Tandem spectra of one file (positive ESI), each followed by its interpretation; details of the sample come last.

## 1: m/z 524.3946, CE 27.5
strong [> 20 %]: m/z 67.0551 [C5H7+],81.0706 [C6H9+],93.0704 [C7H9+],95.0861 [C7H11+],109.1016 [C8H13+],229.1435 [C12H21O4+],335.2580 [C21H35O3+],489.3573 [C30H49O5+]
medium [5–20 %]: m/z 55.0551 [C4H7+],57.0344 [C3H5O+],69.0707 [C5H9+],79.0549 [C6H7+],83.0862 [C6H11+],91.0548 [C7H7+],105.0703 [C8H9+],107.0860 [C8H11+],119.0858 [C9H11+],121.1015 [C9H13+],131.0860 [C10H11+],135.1166 [C10H15+],155.1065 [C9H15O2+],173.1173 [C9H17O3+],243.2106 [C18H27+],261.2215 [C18H29O+]
weak [≤ 5 %]: m/z 57.0706 [C4H9+],59.0499,81.0342,111.0806 [C7H11O+],133.1011 [C10H13+],137.0961 [C9H13O+],145.1012,147.1170,149.1323 [C11H17+],193.1228,267.1589 [C15H23O4+],506.3906
Call: Tentative composition C30H54NO6+.

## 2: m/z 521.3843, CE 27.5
strong [> 20 %]: m/z 55.0552 [C4H7+],69.0708 [C5H9+],81.0343 [C5H5O+],81.0707 [C6H9+],83.0864 [C6H11+],193.1228 [C12H17O2+],267.1595 [C15H23O4+],311.2584 [C19H35O3+],503.3731 [C31H51O5+],521.3787
medium [5–20 %]: m/z 57.0345 [C3H5O+],57.0709 [C4H9+],67.0552 [C5H7+],71.0864 [C5H11+],79.0550 [C6H7+],83.0497 [C5H7O+],91.0548 [C7H7+],93.0705 [C7H9+],95.0497 [C6H7O+],95.0862 [C7H11+],97.1018 [C7H13+],105.0704 [C8H9+],107.0495 [C7H7O+],107.0861 [C8H11+],111.0810 [C7H11O+],119.0860 [C9H11+],121.1016 [C9H13+],129.0702 [C10H9+],131.0858 [C10H11+],133.1012 [C10H13+],147.1172 [C11H15+],157.1016 [C12H13+],175.1120 [C12H15O+],211.1332 [C12H19O3+],391.1899,407.2224
Call: Ion C31H53O6+, likely [M+H]+ of C31H52O6; structure open. Confidence 0.75.

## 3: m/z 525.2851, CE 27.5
strong [> 20 %]: m/z 55.0551 [C4H7+],79.0551 [C6H7+],83.0499 [C5H7O+],91.0548 [C7H7+],93.0704 [C7H9+],105.0703 [C8H9+],107.0860 [C8H11+],117.0704 [C9H9+],119.0859 [C9H11+],131.0495 [C9H7O+],131.0858 [C10H11+],133.1014 [C10H13+],143.0860 [C11H11+],147.0804 [C10H11O+],157.1015 [C12H13+],159.0807 [C11H11O+],161.0962 [C11H13O+],171.1172 [C13H15+],181.1013 [C14H13+],185.0959 [C13H13O+],185.1328 [C14H17+],197.0958 [C14H13O+],199.1115 [C14H15O+],213.1272 [C15H17O+],245.1337 [C19H17+],255.1180 [C20H15+],257.1325 [C20H17+],269.1321,271.1485 [C21H19+],281.1327 [C22H17+],311.1791,329.1892,347.2011 [C24H27O2+],365.2119 [C24H29O3+],407.2249,507.2745 [C31H39O6+]
Call: Tentative composition C31H41O7+. Confidence 0.84.

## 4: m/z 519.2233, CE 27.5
strong [> 20 %]: m/z 79.0550 [C6H7+],91.0548 [C7H7+],93.0705 [C7H9+],105.0703 [C8H9+],107.0860 [C8H11+],119.0859 [C9H11+],131.0858 [C10H11+],133.1015 [C10H13+],135.0807 [C9H11O+],143.0858 [C11H11+],145.1013 [C11H13+],147.0807 [C10H11O+],153.0549 [C8H9O3+],159.0807 [C11H11O+],161.0962 [C11H13O+],163.0759 [C10H11O2+],171.0804 [C12H11O+],189.0914 [C12H13O2+],249.1125 [C14H17O4+],267.1229 [C14H19O5+],271.0603 [C15H11O5+],483.2014 [C27H31O8+]
medium [5–20 %]: m/z 67.0552 [C5H7+],69.0344 [C4H5O+],81.0707 [C6H9+],95.0498 [C6H7O+],95.0863 [C7H11+],109.1015 [C8H13+],117.0705 [C9H9+],123.0807 [C8H11O+],129.0704 [C10H9+],137.0596 [C8H9O2+],145.0652 [C10H9O+],199.0757 [C13H11O2+],217.0852,235.0955
Call: Tentative composition C27H35O10+. Confidence 0.69.

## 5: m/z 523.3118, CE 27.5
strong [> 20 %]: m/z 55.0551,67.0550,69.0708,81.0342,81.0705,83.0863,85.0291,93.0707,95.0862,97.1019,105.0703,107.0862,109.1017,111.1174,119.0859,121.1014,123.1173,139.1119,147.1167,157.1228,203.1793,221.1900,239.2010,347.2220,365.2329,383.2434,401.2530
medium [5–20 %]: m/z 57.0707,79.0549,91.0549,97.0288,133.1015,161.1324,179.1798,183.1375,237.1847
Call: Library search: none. No confident formula. Low-mass fragments fit 157.1228 C9H17O2+, 147.1167 C11H15+, 139.1119 C9H15O+, 133.1015 C10H13+, 123.1173 C9H15+, 121.1014 C9H13+, 119.0859 C9H11+, 111.1174 C8H15+, 109.1017 C8H13+, 107.0862 C8H11+, 105.0703 C8H9+, 97.1019 C7H13+, 97.0288 C5H5O2+, 95.0862 C7H11+, 91.0549 C7H7+, 85.0291 C4H5O2+, 81.0705 C6H9+, 81.0342 C5H5O+, 79.0549 C6H7+.

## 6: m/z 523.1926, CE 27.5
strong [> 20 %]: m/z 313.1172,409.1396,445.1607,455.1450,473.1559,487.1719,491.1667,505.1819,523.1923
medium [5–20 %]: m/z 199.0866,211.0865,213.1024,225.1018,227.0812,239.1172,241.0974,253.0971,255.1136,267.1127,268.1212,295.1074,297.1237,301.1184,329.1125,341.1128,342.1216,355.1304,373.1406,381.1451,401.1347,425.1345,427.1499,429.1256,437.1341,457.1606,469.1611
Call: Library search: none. No confident formula. Neutral losses: CH4O to 491.1667, 2 H2O to 487.1719, 3 H2O to 469.1611.

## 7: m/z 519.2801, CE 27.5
strong [> 20 %]: m/z 55.0551 [C4H7+],67.0550 [C5H7+],69.0343 [C4H5O+],71.0499 [C4H7O+],79.0549 [C6H7+],81.0342 [C5H5O+],81.0706 [C6H9+],85.0291 [C4H5O2+],87.0083 [C3H3O3+],95.0861 [C7H11+],97.0290 [C5H5O2+],99.0445 [C5H7O2+],105.0186 [C3H5O4+],109.0288 [C6H5O2+],121.1014 [C9H13+],127.0392 [C6H7O3+],145.0496 [C6H9O4+],253.2164 [C16H29O2+],271.2267 [C16H31O3+]
medium [5–20 %]: m/z 55.0187 [C3H3O+],57.0345 [C3H5O+],69.0707 [C5H9+],83.0498 [C5H7O+],83.0862 [C6H11+],91.0546 [C7H7+],93.0705 [C7H9+],95.0498 [C6H7O+],105.0704 [C8H9+],107.0860 [C8H11+],109.1016 [C8H13+],119.0858 [C9H11+],133.1014 [C10H13+],159.0291 [C6H7O5+],217.1949 [C16H25+],231.0503 [C9H11O7+],295.2268 [C18H31O3+]
Call: Tentative composition C25H43O11+. Confidence 0.84.

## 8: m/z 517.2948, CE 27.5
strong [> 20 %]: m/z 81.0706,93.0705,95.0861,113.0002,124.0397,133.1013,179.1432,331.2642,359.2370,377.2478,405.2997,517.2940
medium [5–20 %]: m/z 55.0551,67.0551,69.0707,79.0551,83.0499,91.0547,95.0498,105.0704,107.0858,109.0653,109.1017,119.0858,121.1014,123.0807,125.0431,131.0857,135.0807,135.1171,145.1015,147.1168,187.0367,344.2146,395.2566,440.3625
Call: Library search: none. Tentative formulas, best first: C27H42N4O4P+ (96% of fragment height). Low-mass fragments fit 147.1168 C11H15+, 145.1015 C11H13+, 135.1171 C10H15+, 135.0807 C9H11O+, 133.1013 C10H13+, 131.0857 C10H11+, 124.0397 C6H6NO2+, 123.0807 C8H11O+, 121.1014 C9H13+, 119.0858 C9H11+, 109.1017 C8H13+, 109.0653 C7H9O+, 107.0858 C8H11+, 105.0704 C8H9+, 95.0861 C7H11+, 95.0498 C6H7O+, 93.0705 C7H9+, 91.0547 C7H7+, 83.0499 C5H7O+, 81.0706 C6H9+.

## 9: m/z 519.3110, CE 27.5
strong [> 20 %]: m/z 361.2528 [C26H33O+]
medium [5–20 %]: m/z 67.0551 [C5H7+],81.0343 [C5H5O+],81.0706 [C6H9+],109.1017 [C8H13+],119.0859 [C9H11+],133.1014 [C10H13+],143.0854 [C11H11+],145.1011 [C11H13+],157.1014 [C12H13+],159.1171 [C12H15+],161.0961 [C11H13O+],173.0961 [C12H13O+],185.1328 [C14H17+],197.1330 [C15H17+],239.1799 [C18H23+],379.2638 [C26H35O2+]
weak [≤ 5 %]: m/z 69.0706,79.0549,91.0548 [C7H7+],93.0707 [C7H9+],95.0497,95.0860 [C7H11+],105.0704 [C8H9+],107.0860,121.1014,131.0494 [C9H7O+],131.0859 [C10H11+],155.0860,169.1011 [C13H13+],171.1170 [C13H15+],183.1166 [C14H15+],199.1477,211.1488,225.1638 [C17H21+],227.1795
Call: Tentative composition C33H43O5+. Confidence 0.84.

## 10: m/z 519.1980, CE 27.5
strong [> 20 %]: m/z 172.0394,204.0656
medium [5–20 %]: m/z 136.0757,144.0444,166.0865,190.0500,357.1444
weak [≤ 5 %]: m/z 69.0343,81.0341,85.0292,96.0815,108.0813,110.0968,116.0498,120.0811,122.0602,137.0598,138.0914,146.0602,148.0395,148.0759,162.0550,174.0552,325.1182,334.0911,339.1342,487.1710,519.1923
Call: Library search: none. Tentative formulas, best first: C25H31N2O10+ (100% of fragment height); C26H35N2O5S2+ (97% of fragment height). Assuming C25H31N2O10+: peaks explained: 357.1444 C19H21N2O5+, 204.0656 C11H10NO3+, 190.0500 C10H8NO3+, 172.0394 C10H6NO2+, 166.0865 C9H12NO2+, 162.0550 C9H8NO2+, 144.0444 C9H6NO+, 136.0757 C8H10NO+, 116.0498 C8H6N+.

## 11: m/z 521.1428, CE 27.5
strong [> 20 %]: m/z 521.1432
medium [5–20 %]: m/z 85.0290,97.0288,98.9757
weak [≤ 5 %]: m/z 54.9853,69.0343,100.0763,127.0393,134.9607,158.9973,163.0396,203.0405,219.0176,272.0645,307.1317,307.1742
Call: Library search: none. No confident formula. Low-mass fragments fit 127.0393 C6H7O3+, 100.0763 C5H10NO+, 97.0288 C5H5O2+, 85.0290 C4H5O2+.

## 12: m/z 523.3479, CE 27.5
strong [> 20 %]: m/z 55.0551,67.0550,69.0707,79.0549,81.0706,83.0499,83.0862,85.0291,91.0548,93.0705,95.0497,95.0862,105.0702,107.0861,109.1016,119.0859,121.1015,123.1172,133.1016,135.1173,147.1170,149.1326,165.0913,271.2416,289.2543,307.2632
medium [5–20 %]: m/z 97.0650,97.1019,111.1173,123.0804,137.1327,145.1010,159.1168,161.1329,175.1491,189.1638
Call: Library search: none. Tentative formulas, best first: C26H51O10+ (79% of fragment height). Top candidate: [M+H]+ of C26H50O10. Assuming C26H51O10+: main product ions: 189.1638 C14H21+, 175.1491 C13H19+, 165.0913 C10H13O2+, 161.1329 C12H17+, 159.1168 C12H15+, 149.1326 C11H17+, 147.1170 C11H15+, 145.1010 C11H13+, 137.1327 C10H17+, 135.1173 C10H15+, 133.1016 C10H13+, 123.1172 C9H15+, 123.0804 C8H11O+, 121.1015 C9H13+, 119.0859 C9H11+, 111.1173 C8H15+, 109.1016 C8H13+, 107.0861 C8H11+, 105.0702 C8H9+, 97.1019 C7H13+, 97.0650 C6H9O+, 95.0862 C7H11+, 95.0497 C6H7O+, 93.0705 C7H9+, 91.0548 C7H7+, 85.0291 C4H5O2+, 83.0862 C6H11+, 83.0499 C5H7O+, 81.0706 C6H9+, 79.0549 C6H7+, 69.0707 C5H9+, 67.0550 C5H7+, 55.0551 C4H7+.

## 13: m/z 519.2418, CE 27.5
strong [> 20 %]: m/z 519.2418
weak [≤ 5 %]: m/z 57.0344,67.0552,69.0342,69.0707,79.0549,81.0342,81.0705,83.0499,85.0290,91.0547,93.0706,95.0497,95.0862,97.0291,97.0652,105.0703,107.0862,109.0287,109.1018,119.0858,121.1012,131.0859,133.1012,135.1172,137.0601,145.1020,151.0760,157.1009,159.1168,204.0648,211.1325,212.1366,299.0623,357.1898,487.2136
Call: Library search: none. No confident formula. Neutral losses: C6H10O5 to 357.1898. Low-mass fragments fit 159.1168 C12H15+, 151.0760 C9H11O2+, 145.1020 C11H13+, 137.0601 C8H9O2+, 135.1172 C10H15+, 133.1012 C10H13+, 131.0859 C10H11+, 121.1012 C9H13+, 119.0858 C9H11+, 109.1018 C8H13+, 109.0287 C6H5O2+, 107.0862 C8H11+, 105.0703 C8H9+, 97.0652 C6H9O+, 97.0291 C5H5O2+, 95.0862 C7H11+, 95.0497 C6H7O+, 93.0706 C7H9+, 91.0547 C7H7+, 85.0290 C4H5O2+, 83.0499 C5H7O+, 81.0705 C6H9+, 81.0342 C5H5O+, 79.0549 C6H7+, 69.0342 C4H5O+.

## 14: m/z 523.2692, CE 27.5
strong [> 20 %]: m/z 103.0547 [C8H7+],131.0493 [C9H7O+],339.1956 [C22H27O3+],357.2065 [C22H29O4+]
medium [5–20 %]: m/z 81.0704 [C6H9+],93.0705 [C7H9+],95.0496 [C6H7O+],95.0861 [C7H11+],97.0654 [C6H9O+],105.0703 [C8H9+],107.0861 [C8H11+],119.0858 [C9H11+],131.0857 [C10H11+],133.1013 [C10H13+],143.0857 [C11H11+],145.1010 [C11H13+],157.1015 [C12H13+],159.0804 [C11H11O+],159.1171 [C12H15+],161.0959 [C11H13O+],169.1013 [C13H13+],171.1173 [C13H15+],173.0963 [C12H13O+],183.1171 [C14H15+],185.1327 [C14H17+],195.1171 [C15H15+],197.1324 [C15H17+],199.1119 [C14H15O+],213.1277 [C15H17O+],225.1276 [C16H17O+],235.1485 [C18H19+],243.1384 [C16H19O2+],293.1903 [C21H25O+],321.1853 [C22H25O2+],375.2183 [C22H31O5+],523.2720 [C31H39O7+ (precursor)]
Call: Ion C31H39O7+, likely [M+H]+ of C31H38O7; structure open. Confidence 0.72.
Ranked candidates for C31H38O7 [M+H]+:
- C=C1C(OC(=O)C=Cc2ccccc2)CCC2(C)C(O)C(O)C3=C(C)C(=O)CC(C(OC(C)=O)C12)C3(C)C: 15%
- latilagascene A, CC(=O)OCC1CC2(OC(=O)C=Cc3ccccc3)C(=O)C(C)=CC3C(CCC4(C)OC4C2C1O)C3(C)C: 8%
- C=C1C(OC(=O)C=Cc2ccccc2)CCC2(C)C(OC(C)=O)C(O)C3=C(C)C(=O)CC(C(O)C12)C3(C)C: 5%
- other: 72%

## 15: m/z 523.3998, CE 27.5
strong [> 20 %]: m/z 57.0708 [C4H9+],67.0552 [C5H7+],71.0864 [C5H11+],81.0343 [C5H5O+],81.0706 [C6H9+],83.0863 [C6H11+],95.0499 [C6H7O+],95.0861 [C7H11+],193.1226 [C12H17O2+],267.1595 [C15H23O4+],313.2740 [C19H37O3+],505.3923
medium [5–20 %]: m/z 55.0552 [C4H7+],57.0344 [C3H5O+],69.0707 [C5H9+],79.0551 [C6H7+],83.0498 [C5H7O+],85.1018 [C6H13+],91.0548 [C7H7+],93.0705 [C7H9+],97.1020 [C7H13+],105.0706 [C8H9+],107.0860 [C8H11+],109.1018 [C8H13+],119.0860 [C9H11+],121.1017 [C9H13+],129.0701 [C10H9+],131.0857 [C10H11+],147.1174 [C11H15+],157.1013 [C12H13+],175.1122 [C12H15O+],179.1430 [C12H19O+],229.1438 [C12H21O4+],239.2381 [C16H31O+],277.2163 [C18H29O2+],523.3972 [C31H55O6+ (precursor)]
Call: Ion C31H55O6+, likely [M+H]+ of C31H54O6; structure open. Confidence 0.82.

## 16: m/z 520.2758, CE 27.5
strong [> 20 %]: m/z 86.0608 [C4H8NO+],116.1074 [C6H14NO+],142.0864 [C7H12NO2+],154.0864 [C8H12NO2+],172.0970 [C8H14NO3+],212.1647 [C12H22NO2+],230.1752 [C12H24NO3+],244.1547 [C12H22NO4+],340.2121 [C18H30NO5+]
medium [5–20 %]: m/z 55.0551 [C4H7+],69.0345 [C4H5O+],69.0707 [C5H9+],70.0660 [C4H8N+],81.0705 [C6H9+],83.0499 [C5H7O+],85.0291 [C4H5O2+],89.0606 [C4H9O2+],96.0814 [C6H10N+],97.0290 [C5H5O2+],97.0653 [C6H9O+],98.0970 [C6H12N+],101.0602 [C5H9O2+],111.0444 [C6H7O2+],124.0767 [C7H10NO+],129.0548 [C6H9O3+],133.0862 [C6H13O3+],169.1226 [C10H17O2+],173.0813 [C8H13O4+],226.1443 [C12H20NO3+],358.2232 [C18H32NO6+],374.2169,392.2281 [C18H34NO8+],406.2076 [C18H32NO9+],502.2609,520.2798 [C24H42NO11+ (precursor)]
weak [≤ 5 %]: m/z 82.0658 [C5H8N+]
Call: Tentative composition C24H42NO11+. Confidence 0.85.

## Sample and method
Study organism: Melia azedarach
Instrument: Q Exactive
Title: Reference metabolome of Melia azedarach, several tissues, redundant spectra removed
